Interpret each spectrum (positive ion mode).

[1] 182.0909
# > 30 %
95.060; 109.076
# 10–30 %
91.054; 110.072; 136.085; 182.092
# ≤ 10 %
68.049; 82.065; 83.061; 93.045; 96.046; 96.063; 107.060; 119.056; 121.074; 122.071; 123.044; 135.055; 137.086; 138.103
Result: Losses from the precursor: CH2O2 to 136.085. Low-mass fragments fit 109.076 C6H9N2+, 95.060 C5H7N2+, 93.045 C5H5N2+, 83.061 C4H7N2+, 82.065 C5H8N+. Formula: undetermined. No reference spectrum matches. RT = 0.3 min

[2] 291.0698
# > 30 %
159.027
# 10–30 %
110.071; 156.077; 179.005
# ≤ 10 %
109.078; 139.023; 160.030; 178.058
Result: Losses from the precursor: C5H8O4 to 159.027. Low-mass fragments fit 156.077 C6H10N3O2+, 110.071 C5H8N3+. Commonly read as 110.071 (histidine immonium), though other structures fit. Formula: undetermined. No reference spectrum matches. RT = 0.3 min

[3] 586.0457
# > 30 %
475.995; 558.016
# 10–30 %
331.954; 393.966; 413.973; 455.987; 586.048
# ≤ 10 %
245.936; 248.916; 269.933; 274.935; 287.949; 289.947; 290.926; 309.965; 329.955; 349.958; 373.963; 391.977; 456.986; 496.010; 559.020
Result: Losses from the precursor: C2H4 to 558.016. Tentative formulas, best first: C15H23N3NaO16P2+ 0.64. Top candidate: [M+Na]+ of C15H23N3O16P2. Under C15H23N3NaO16P2+: assigned ions: 558.016 C13H19N3NaO16P2+, 290.926 C4HN2NaO10P+. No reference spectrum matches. RT = 1.1 min

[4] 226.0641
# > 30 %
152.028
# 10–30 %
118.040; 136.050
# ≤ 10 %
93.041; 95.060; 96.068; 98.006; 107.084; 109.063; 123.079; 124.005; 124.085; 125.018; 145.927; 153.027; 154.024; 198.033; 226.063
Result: Tentative formulas, best first: C9H12N3O2S+ 0.43. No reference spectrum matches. RT = 1.7 min

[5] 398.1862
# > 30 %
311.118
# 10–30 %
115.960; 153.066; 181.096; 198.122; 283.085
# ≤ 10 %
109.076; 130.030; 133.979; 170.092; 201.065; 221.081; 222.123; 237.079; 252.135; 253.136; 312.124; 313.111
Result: Low-mass fragments fit 170.092 C7H12N3O2+, 153.066 C7H9N2O2+. Formula: undetermined. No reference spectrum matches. RT = 3.2 min

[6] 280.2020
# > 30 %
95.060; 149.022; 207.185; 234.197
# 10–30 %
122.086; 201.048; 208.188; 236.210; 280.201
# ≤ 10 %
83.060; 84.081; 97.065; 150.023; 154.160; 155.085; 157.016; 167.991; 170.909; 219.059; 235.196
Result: C15H26N3O2+; most likely C15H25N3O2 as [M+H]+. No structure assigned. (p = 0.88). RT = 3.7 min.
Assigned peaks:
- 280.201 C15H26N3O2+ (precursor)
- 234.197 C14H24N3+ (CH2O2 lost)
- 207.185 C13H23N2+ (C2H3NO2 lost)
- 155.085 C12H11+
- 95.060 C5H7N2+
- 84.081 C5H10N+
- 83.060 C4H7N2+
Structure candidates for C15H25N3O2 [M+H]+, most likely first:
- CCCCCCCCC1NC(C(=O)O)Cc2[nH]cnc21 (in silico) 0.18
- CCCCCCCC1NC(C(=O)O)Cc2c1ncn2C (in silico) 0.04
- not listed 0.78

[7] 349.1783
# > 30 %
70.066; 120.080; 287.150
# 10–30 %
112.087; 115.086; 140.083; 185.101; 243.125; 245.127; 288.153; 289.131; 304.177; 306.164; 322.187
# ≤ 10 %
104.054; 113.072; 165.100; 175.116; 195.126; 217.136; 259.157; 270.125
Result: Low-mass fragments fit 120.080 C8H10N+, 115.086 C5H11N2O+, 113.072 C5H9N2O+, 112.087 C5H10N3+, 70.066 C4H8N+. Commonly read as 120.080 (phenylalanine immonium), 70.066 (proline immonium), though other structures fit. Formula: undetermined. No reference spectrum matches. RT = 4.1 min

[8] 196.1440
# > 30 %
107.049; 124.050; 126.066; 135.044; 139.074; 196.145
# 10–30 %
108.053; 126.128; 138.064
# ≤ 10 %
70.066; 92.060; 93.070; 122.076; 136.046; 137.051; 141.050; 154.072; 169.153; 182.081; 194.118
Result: Tentative composition C10H18N3O+. This spectrum alone may not be enough to confirm it. (p = 0.80). RT = 4.1 min.
Assigned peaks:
- 196.145 C10H18N3O+ (precursor)
- 139.074 C6H9N3O+•
- 126.128 C8H16N+ (C2H2N2O lost)
- 126.066 C5H8N3O+ (C5H10 lost)
- 107.049 C7H7O+ (C3H11N3 lost)
- 93.070 C7H9+
- 70.066 C4H8N+
Structure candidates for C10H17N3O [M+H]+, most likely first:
- CCCCCC=C1C(=O)NC(=N)N1C (in silico) 0.11
- 4-[[methyl(pentyl)amino]methylidene]-1H-imidazol-5-one, CCCCCN(C)C=C1N=CNC1=O 0.04
- 2-amino-4-methyl-5-(3-methylbutyl)-1H-pyrimidin-6-one, Cc1nc(N)[nH]c(=O)c1CCC(C)C 0.03
- not listed 0.82

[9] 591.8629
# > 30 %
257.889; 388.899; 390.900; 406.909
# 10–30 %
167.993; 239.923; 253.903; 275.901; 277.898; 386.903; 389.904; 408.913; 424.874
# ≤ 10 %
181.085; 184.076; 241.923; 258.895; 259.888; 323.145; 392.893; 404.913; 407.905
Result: Reads as inorganic or metal-containing ion. (p = 0.80). RT = 4.5 min

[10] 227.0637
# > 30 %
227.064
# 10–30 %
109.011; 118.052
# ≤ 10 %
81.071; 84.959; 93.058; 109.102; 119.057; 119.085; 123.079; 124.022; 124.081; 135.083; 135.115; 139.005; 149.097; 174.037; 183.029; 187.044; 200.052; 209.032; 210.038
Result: C13H11N2S+; most likely C13H10N2S as [M+H]+. No structure assigned. (p = 0.88). RT = 5.6 min.
Assigned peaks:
- 227.064 C13H11N2S+ (precursor)
- 210.038 C13H8NS+ (NH3 lost)
- 200.052 C12H10NS+ (HCN lost)
- 124.022 C6H6NS+
- 118.052 C7H6N2+•
- 109.011 C6H5S+
Structure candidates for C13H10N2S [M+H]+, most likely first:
- 4-(1,3-benzothiazol-2-yl)aniline, Nc1ccc(-c2nc3ccccc3s2)cc1 0.31
- not listed 0.69

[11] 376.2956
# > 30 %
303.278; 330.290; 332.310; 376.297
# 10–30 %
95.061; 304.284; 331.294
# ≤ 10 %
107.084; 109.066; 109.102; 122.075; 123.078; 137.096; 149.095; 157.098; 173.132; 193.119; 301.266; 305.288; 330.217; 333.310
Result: Losses from the precursor: CH2O2 to 330.290. Low-mass fragments fit 173.132 C13H17+, 109.102 C8H13+, 109.066 C7H9O+, 95.061 C5H7N2+. Formula: undetermined. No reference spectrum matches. RT = 5.8 min

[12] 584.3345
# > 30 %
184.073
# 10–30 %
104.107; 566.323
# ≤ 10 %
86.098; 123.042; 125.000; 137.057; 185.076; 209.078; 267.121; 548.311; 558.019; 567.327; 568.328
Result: Losses from the precursor: H2O to 566.323. Low-mass fragments fit 104.107 C5H14NO+. Commonly read as 104.107 (choline), though other structures fit. Formula: undetermined. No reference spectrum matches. RT = 6.0 min

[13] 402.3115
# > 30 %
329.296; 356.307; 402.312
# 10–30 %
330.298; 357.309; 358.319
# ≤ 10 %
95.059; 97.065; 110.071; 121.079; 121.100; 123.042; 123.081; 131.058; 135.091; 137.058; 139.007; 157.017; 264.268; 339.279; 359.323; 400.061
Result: C24H40N3O2+; most likely C24H39N3O2 as [M+H]+. No structure assigned. (p = 0.74). RT = 6.0 min.
Assigned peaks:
- 402.312 C24H40N3O2+ (precursor)
- 356.307 C23H38N3+ (CH2O2 lost)
- 339.279 C23H35N2+ (CH5NO2 lost)
- 329.296 C22H37N2+ (C2H3NO2 lost)
- 264.268 C18H34N+
- 123.081 C8H11O+

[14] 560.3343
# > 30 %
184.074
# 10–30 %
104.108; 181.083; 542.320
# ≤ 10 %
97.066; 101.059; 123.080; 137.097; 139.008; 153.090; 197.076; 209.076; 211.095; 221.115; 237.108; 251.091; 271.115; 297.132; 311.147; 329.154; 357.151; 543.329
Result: Likely the lipid PC 20:3 (C28H50NO8P, [M+H]+). (p = 0.76). RT = 6.1 min.
Assigned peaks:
- 251.091 C13H15O5+
- 184.074 C5H15NO4P+
- 153.090 C9H13O2+
- 137.097 C9H13O+
- 123.080 C8H11O+
- 104.108 C5H14NO+
- 101.059 C5H9O2+
- 97.066 C6H9O+

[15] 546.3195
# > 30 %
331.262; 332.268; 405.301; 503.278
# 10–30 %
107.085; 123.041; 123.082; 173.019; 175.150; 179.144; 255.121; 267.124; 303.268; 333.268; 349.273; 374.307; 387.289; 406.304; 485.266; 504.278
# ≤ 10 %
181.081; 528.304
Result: C27H49NO8P+; most likely C27H48NO8P as [M+H]+. No structure assigned. Likely class: Glycerophospholipids. (p = 0.84). RT = 6.2 min.
Assigned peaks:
- 503.278 C25H44O8P+ (C2H5N lost)
- 485.266 C25H42O7P+ (C2H7NO lost)
- 405.301 C25H41O4+
- 387.289 C25H39O3+
- 349.273 C22H37O3+
- 331.262 C22H35O2+
- 303.268 C21H35O+
- 267.124 C14H19O5+
- 107.085 C8H11+
Structure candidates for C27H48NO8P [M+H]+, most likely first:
- CCCCCc1oc(C=CCCCCCCCCC(=O)OCC(O)COP(=O)(O)OCCN)c(C)c1C (in silico) 0.09
- CCCCCc1oc(C=CCCCCCCCCC(=O)OC(CO)COP(=O)(O)OCCN)c(C)c1C (in silico) 0.03
- not listed 0.88

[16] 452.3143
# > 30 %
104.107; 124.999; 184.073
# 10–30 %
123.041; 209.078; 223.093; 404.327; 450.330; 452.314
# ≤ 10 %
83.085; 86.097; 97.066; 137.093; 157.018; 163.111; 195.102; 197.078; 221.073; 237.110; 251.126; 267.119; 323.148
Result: Tentatively the lipid LPC O-14:1 (C22H46NO6P, [M+H]+). (p = 0.56). RT = 6.3 min.
Assigned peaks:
- 452.314 C22H47NO6P+ (precursor)
- 195.102 C11H15O3+
- 184.073 C5H15NO4P+
- 163.111 C11H15O+
- 124.999 C2H6O4P+
- 104.107 C5H14NO+
- 86.097 C5H12N+
- 83.085 C6H11+

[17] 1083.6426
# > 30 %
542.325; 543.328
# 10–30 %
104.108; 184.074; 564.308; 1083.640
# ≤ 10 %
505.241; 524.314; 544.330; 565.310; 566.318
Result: Tentative composition C56H97N2O14P2+. Some main peaks are unassigned, so the spectrum may be mixed. RT = 6.6 min

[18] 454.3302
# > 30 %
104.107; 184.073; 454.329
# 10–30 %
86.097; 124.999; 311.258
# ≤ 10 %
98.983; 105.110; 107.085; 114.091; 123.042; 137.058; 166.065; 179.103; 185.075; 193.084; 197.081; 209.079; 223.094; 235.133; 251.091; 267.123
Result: Likely the lipid LPC O-14:0 (C22H48NO6P, [M+H]+). (p = 0.78). RT = 6.6 min.
Assigned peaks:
- 454.329 C22H49NO6P+ (precursor)
- 311.258 C19H35O3+
- 184.073 C5H15NO4P+
- 124.999 C2H6O4P+
- 114.091 C6H12NO+
- 104.107 C5H14NO+
- 86.097 C5H12N+

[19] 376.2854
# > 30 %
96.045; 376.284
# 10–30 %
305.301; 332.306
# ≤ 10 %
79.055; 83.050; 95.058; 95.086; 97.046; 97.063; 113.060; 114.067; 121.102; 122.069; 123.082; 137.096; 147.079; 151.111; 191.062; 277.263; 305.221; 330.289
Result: Tentative composition C23H38NO3+. (p = 0.71). RT = 6.7 min.
Assigned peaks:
- 376.284 C23H38NO3+ (precursor)
- 151.111 C10H15O+
- 137.096 C9H13O+
- 113.060 C6H9O2+
- 96.045 C5H6NO+
- 95.086 C7H11+
- 83.050 C5H7O+
- 79.055 C6H7+

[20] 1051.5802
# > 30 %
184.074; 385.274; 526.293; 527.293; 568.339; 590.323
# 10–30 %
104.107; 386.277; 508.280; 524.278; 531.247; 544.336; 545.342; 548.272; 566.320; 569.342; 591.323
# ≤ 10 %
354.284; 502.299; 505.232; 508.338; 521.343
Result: Composition C54H89N2O14P2+; not identified further. Another ion of the same compound would help confirm this. Some main peaks are unassigned, so the spectrum may be mixed. RT = 6.8 min

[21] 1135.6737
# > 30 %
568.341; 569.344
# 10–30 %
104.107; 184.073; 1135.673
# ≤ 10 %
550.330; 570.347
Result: Composition C60H101N2O14P2+; not identified further. Some main peaks are unassigned, so the spectrum may be mixed. RT = 6.8 min

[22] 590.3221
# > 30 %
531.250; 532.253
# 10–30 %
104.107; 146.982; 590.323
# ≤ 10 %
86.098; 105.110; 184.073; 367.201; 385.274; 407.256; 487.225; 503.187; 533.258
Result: Tentatively the lipid LPC 22:6 (C30H50NO7P, [M+Na]+). (p = 0.63). RT = 6.9 min.
Assigned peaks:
- 590.323 C30H50NNaO7P+ (precursor)
- 531.250 C27H41NaO7P+ (C3H9N lost)
- 385.274 C25H37O3+
- 146.982 C2H5NaO4P+
- 104.107 C5H14NO+

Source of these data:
Source given for the study: food metagenome
MS platform: maXis
Preparation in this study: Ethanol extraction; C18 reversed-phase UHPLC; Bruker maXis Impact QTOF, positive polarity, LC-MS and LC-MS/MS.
This injection: food: Tuna with manoco; material: food; setting: Amazon food; extract: ethanol; method: C18 RP-UHPLC, maXis Impact, positive mode
Study: UrbanizationGradient Foods
